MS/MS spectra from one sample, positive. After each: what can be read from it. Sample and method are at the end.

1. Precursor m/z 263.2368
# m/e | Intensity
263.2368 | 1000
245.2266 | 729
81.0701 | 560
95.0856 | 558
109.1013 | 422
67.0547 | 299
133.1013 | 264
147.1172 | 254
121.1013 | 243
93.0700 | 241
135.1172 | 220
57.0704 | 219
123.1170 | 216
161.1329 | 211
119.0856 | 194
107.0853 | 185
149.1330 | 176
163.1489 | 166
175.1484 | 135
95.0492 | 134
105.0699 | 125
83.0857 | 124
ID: The ion is C18H31O+. Eluted at 5.9 min.
Peaks:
- m/z 57.0704 C4H9+
- m/z 67.0547 C5H7+
- m/z 81.0701 C6H9+
- m/z 83.0857 C6H11+
- m/z 93.0700 C7H9+
- m/z 95.0492 C6H7O+
- m/z 95.0856 C7H11+
- m/z 105.0699 C8H9+
- m/z 107.0853 C8H11+
- m/z 109.1013 C8H13+
- m/z 119.0856 C9H11+
- m/z 121.1013 C9H13+
- m/z 123.1170 C9H15+
- m/z 133.1013 C10H13+
- m/z 135.1172 C10H15+
- m/z 147.1172 C11H15+
- m/z 149.1330 C11H17+
- m/z 161.1329 C12H17+
- m/z 163.1489 C12H19+
- m/z 175.1484 C13H19+ (loss of C5H12O)
- m/z 245.2266 C18H29+ (loss of H2O)
- m/z 263.2368 precursor

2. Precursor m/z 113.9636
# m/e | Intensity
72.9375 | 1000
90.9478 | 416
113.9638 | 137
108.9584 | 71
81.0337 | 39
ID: Probably not a sample metabolite as such: iron adduct ion, FeC2H4NO+. Eluted at 5.5 min.

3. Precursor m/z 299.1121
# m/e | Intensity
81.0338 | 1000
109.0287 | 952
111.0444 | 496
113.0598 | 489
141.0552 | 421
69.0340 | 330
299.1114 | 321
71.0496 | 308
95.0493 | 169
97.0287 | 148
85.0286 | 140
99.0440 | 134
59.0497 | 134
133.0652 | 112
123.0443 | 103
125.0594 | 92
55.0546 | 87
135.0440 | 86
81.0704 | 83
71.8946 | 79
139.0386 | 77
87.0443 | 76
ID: Ion formula probably C14H19O7+. Eluted at 5.5 min.
Peaks:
- m/z 55.0546 C4H7+
- m/z 59.0497 C3H7O+
- m/z 69.0340 C4H5O+
- m/z 71.0496 C4H7O+
- m/z 81.0338 C5H5O+
- m/z 81.0704 C6H9+
- m/z 85.0286 C4H5O2+
- m/z 87.0443 C4H7O2+
- m/z 95.0493 C6H7O+
- m/z 97.0287 C5H5O2+
- m/z 99.0440 C5H7O2+
- m/z 109.0287 C6H5O2+
- m/z 111.0444 C6H7O2+
- m/z 113.0598 C6H9O2+
- m/z 123.0443 C7H7O2+
- m/z 125.0594 C7H9O2+
- m/z 133.0652 C9H9O+
- m/z 135.0440 C8H7O2+
- m/z 139.0386 C7H7O3+
- m/z 141.0552 C7H9O3+
- m/z 299.1114 precursor

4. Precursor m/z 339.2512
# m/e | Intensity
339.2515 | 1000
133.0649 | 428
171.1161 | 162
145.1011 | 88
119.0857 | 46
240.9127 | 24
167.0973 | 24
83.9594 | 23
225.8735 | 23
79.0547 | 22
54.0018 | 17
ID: The ion is C18H36NaO4+. A better scan would help confirm this. Eluted at 5.7 min.

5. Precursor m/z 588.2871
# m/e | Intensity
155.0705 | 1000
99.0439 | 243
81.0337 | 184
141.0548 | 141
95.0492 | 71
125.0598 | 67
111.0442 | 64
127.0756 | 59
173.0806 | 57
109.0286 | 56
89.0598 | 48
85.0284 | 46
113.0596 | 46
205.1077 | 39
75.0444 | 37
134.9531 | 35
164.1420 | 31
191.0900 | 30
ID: Ion formula probably C24H46NO15+. Eluted at 5.6 min.
Peaks:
- m/z 81.0337 C5H5O+
- m/z 85.0284 C4H5O2+
- m/z 89.0598 C4H9O2+
- m/z 95.0492 C6H7O+
- m/z 99.0439 C5H7O2+
- m/z 109.0286 C6H5O2+
- m/z 111.0442 C6H7O2+
- m/z 113.0596 C6H9O2+
- m/z 125.0598 C7H9O2+
- m/z 127.0756 C7H11O2+
- m/z 141.0548 C7H9O3+
- m/z 155.0705 C8H11O3+
- m/z 173.0806 C8H13O4+

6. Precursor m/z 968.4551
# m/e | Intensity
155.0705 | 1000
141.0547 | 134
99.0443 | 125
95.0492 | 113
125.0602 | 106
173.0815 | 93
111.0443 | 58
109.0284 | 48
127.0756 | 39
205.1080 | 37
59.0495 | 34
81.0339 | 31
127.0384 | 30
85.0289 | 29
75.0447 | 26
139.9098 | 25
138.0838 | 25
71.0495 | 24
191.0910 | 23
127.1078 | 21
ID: By mass alone: 155.0705 C8H11O3+, 141.0547 C7H9O3+, 125.0602 C7H9O2+, 111.0443 C6H7O2+, 99.0443 C5H7O2+, 95.0492 C6H7O+. No formula scored well. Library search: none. Eluted at 5.7 min.

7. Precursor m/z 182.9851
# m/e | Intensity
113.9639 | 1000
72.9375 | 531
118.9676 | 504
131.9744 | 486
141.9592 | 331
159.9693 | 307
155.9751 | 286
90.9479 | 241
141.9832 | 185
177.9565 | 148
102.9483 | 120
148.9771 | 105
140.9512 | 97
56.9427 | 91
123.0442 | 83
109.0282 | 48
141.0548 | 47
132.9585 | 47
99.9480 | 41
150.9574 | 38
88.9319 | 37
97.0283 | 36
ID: Likely inorganic or metal-containing ion. Eluted at 5.5 min.

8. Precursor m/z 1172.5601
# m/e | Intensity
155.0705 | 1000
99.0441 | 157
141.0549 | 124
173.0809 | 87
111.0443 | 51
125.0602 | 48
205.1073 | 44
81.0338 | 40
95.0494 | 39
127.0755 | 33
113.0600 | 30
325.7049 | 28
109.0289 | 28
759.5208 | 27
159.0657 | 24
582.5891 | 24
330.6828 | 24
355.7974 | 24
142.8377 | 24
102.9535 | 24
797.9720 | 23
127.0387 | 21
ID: By mass alone: 155.0705 C8H11O3+, 141.0549 C7H9O3+, 111.0443 C6H7O2+, 99.0441 C5H7O2+. No formula scored well. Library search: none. Eluted at 5.5 min.

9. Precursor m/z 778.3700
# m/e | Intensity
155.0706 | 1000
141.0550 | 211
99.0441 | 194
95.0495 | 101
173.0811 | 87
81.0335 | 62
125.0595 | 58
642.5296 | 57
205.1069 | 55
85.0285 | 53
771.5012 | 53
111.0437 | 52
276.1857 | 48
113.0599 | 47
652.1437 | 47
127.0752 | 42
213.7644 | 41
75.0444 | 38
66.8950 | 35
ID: Ion formula probably C32H60NO20+. Eluted at 5.7 min.
Peaks:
- m/z 81.0335 C5H5O+
- m/z 85.0285 C4H5O2+
- m/z 95.0495 C6H7O+
- m/z 99.0441 C5H7O2+
- m/z 111.0437 C6H7O2+
- m/z 113.0599 C6H9O2+
- m/z 125.0595 C7H9O2+
- m/z 127.0752 C7H11O2+
- m/z 141.0550 C7H9O3+
- m/z 155.0706 C8H11O3+
- m/z 173.0811 C8H13O4+
- m/z 205.1069 C9H17O5+

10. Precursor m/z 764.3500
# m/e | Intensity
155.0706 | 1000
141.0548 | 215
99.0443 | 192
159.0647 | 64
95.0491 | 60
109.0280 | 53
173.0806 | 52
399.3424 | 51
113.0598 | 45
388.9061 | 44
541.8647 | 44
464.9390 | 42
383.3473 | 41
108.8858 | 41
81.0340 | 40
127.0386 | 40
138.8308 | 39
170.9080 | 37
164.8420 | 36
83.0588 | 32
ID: By mass alone: 155.0706 C8H11O3+, 141.0548 C7H9O3+, 99.0443 C5H7O2+, 95.0491 C6H7O+. No formula scored well. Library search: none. Eluted at 5.6 min.

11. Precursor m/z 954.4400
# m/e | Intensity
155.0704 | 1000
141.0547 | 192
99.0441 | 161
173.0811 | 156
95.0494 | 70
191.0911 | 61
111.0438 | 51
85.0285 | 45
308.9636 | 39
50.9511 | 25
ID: By mass alone: 155.0704 C8H11O3+, 141.0547 C7H9O3+, 99.0441 C5H7O2+, 95.0494 C6H7O+. No formula scored well. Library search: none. Eluted at 5.7 min.

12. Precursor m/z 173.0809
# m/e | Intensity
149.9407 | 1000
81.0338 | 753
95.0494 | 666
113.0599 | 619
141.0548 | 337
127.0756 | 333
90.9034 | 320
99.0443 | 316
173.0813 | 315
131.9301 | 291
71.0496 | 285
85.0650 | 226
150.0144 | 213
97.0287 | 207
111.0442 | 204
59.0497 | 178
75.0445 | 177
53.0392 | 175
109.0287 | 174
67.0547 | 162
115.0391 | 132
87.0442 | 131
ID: Ion formula probably C8H13O4+. Eluted at 5.7 min.
Peaks:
- m/z 53.0392 C4H5+
- m/z 59.0497 C3H7O+
- m/z 67.0547 C5H7+
- m/z 71.0496 C4H7O+
- m/z 75.0445 C3H7O2+ (loss of C5H6O2)
- m/z 81.0338 C5H5O+ (loss of C3H8O3)
- m/z 85.0650 C5H9O+ (loss of C3H4O3)
- m/z 87.0442 C4H7O2+ (loss of C4H6O2)
- m/z 95.0494 C6H7O+ (loss of C2H6O3)
- m/z 97.0287 C5H5O2+ (loss of C3H8O2)
- m/z 99.0443 C5H7O2+ (loss of C3H6O2)
- m/z 109.0287 C6H5O2+ (loss of C2H8O2)
- m/z 111.0442 C6H7O2+ (loss of C2H6O2)
- m/z 113.0599 C6H9O2+ (loss of C2H4O2)
- m/z 115.0391 C5H7O3+ (loss of C3H6O)
- m/z 127.0756 C7H11O2+ (loss of CH2O2)
- m/z 141.0548 C7H9O3+ (loss of CH4O)
- m/z 173.0813 precursor

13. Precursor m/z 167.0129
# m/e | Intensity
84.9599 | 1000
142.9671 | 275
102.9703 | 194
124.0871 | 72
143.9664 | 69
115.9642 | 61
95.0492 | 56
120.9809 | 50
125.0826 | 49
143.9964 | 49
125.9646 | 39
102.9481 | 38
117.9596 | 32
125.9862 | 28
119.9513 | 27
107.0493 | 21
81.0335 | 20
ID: Likely inorganic or metal-containing ion. Eluted at 5.6 min.

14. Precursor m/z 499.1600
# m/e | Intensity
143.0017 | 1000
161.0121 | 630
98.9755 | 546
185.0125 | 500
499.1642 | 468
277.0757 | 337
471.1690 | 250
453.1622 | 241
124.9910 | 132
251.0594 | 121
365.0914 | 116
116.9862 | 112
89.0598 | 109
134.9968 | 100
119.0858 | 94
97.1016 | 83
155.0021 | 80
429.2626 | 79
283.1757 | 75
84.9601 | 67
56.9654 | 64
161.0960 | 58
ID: By mass alone: 119.0858 C9H11+, 97.1016 C7H13+, 89.0598 C4H9O2+. No formula scored well. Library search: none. Eluted at 5.6 min.

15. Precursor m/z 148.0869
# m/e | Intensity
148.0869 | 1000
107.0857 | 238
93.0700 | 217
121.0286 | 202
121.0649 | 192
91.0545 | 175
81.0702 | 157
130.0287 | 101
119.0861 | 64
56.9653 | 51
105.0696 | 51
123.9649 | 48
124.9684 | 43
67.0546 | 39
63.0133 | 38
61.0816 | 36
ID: Ion formula probably C8H10N3+. This spectrum alone may not be enough to confirm it. Eluted at 5.7 min.

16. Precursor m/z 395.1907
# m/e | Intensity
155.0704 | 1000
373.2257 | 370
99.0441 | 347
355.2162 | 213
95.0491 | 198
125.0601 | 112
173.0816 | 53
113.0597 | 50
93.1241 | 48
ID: Likely formula C17H30O10 ([M+H]+, ion C17H31O10+). A better scan would help confirm this. Eluted at 5.9 min.
Peaks:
- m/z 95.0491 C6H7O+
- m/z 99.0441 C5H7O2+
- m/z 113.0597 C6H9O2+
- m/z 125.0601 C7H9O2+
- m/z 155.0704 C8H11O3+
- m/z 173.0816 C8H13O4+

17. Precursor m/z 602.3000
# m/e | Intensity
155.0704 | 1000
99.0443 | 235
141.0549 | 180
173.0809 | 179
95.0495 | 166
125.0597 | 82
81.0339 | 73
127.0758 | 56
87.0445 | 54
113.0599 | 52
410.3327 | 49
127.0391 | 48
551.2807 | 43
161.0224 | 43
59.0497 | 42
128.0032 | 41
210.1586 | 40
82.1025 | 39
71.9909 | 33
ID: Likely formula C25H44O15 ([M+NH4]+, ion C25H48NO15+). Eluted at 5.8 min.
Peaks:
- m/z 59.0497 C3H7O+
- m/z 81.0339 C5H5O+
- m/z 87.0445 C4H7O2+
- m/z 95.0495 C6H7O+
- m/z 99.0443 C5H7O2+
- m/z 113.0599 C6H9O2+
- m/z 125.0597 C7H9O2+
- m/z 127.0391 C6H7O3+
- m/z 127.0758 C7H11O2+
- m/z 141.0549 C7H9O3+
- m/z 155.0704 C8H11O3+
- m/z 173.0809 C8H13O4+

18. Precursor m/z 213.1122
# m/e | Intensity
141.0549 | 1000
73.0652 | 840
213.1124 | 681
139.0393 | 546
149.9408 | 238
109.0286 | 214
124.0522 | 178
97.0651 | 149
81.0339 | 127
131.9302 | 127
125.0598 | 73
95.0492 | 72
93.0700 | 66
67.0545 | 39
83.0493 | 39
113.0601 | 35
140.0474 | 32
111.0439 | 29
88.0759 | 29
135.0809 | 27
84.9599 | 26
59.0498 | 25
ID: Likely formula C11H16O4 ([M+H]+, ion C11H17O4+). Eluted at 5.7 min.
Peaks:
- m/z 73.0652 C4H9O+
- m/z 81.0339 C5H5O+
- m/z 93.0700 C7H9+
- m/z 95.0492 C6H7O+
- m/z 97.0651 C6H9O+
- m/z 109.0286 C6H5O2+
- m/z 124.0522 C7H8O2+•
- m/z 125.0598 C7H9O2+ (loss of C4H8O2)
- m/z 139.0393 C7H7O3+ (loss of C4H10O)
- m/z 141.0549 C7H9O3+ (loss of C4H8O)
- m/z 213.1124 precursor

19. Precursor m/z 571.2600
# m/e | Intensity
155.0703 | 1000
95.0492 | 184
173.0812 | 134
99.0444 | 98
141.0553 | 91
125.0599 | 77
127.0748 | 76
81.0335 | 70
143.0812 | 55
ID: Ion formula probably C24H43O15+. Eluted at 5.8 min.
Peaks:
- m/z 81.0335 C5H5O+
- m/z 95.0492 C6H7O+
- m/z 99.0444 C5H7O2+
- m/z 125.0599 C7H9O2+
- m/z 127.0748 C7H11O2+
- m/z 141.0553 C7H9O3+
- m/z 155.0703 C8H11O3+
- m/z 173.0812 C8H13O4+

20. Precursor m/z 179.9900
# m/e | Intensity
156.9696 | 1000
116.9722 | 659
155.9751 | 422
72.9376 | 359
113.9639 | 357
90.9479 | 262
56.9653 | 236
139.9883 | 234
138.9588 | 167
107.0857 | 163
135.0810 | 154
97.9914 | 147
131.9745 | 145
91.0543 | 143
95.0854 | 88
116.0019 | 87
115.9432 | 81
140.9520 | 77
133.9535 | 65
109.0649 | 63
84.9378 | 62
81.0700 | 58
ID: Likely inorganic or metal-containing ion. Eluted at 5.5 min.

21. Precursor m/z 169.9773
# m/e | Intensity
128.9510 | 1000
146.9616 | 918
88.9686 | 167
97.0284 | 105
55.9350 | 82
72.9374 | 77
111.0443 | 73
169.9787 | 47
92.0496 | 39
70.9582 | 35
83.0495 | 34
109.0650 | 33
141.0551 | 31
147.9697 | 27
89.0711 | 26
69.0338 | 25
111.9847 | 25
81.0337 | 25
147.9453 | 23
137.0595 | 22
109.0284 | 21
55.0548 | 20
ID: Probably not a sample metabolite as such: iron adduct ion, FeC4H6N2O2+. Eluted at 5.6 min.

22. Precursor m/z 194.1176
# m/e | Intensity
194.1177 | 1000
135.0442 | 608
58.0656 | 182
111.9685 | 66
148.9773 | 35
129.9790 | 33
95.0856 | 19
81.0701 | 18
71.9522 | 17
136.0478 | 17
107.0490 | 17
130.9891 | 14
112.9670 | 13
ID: [M]+ of C11H16NO2; best candidate, uncertain: (4-carboxyphenyl)methyl-trimethylazanium, C[N+](C)(C)Cc1ccc(C(=O)O)cc1. Eluted at 5.8 min.
Peaks:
- m/z 58.0656 C3H8N+
- m/z 135.0442 C8H7O2+ (loss of C3H9N)
- m/z 194.1177 precursor
Structure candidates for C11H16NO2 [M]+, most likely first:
- (4-carboxyphenyl)methyl-trimethylazanium, C[N+](C)(C)Cc1ccc(C(=O)O)cc1 (57%)
- (3-carboxyphenyl)methyl-trimethylazanium, C[N+](C)(C)Cc1cccc(C(=O)O)c1 (6%)
- something else (37%)

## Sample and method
Source: Homo sapiens
Mass spectrometer: Q Exactive
Run details: material: saliva; extract: 80% methanol; time: 16:00 h
Title: SEED - Saliva Dataset
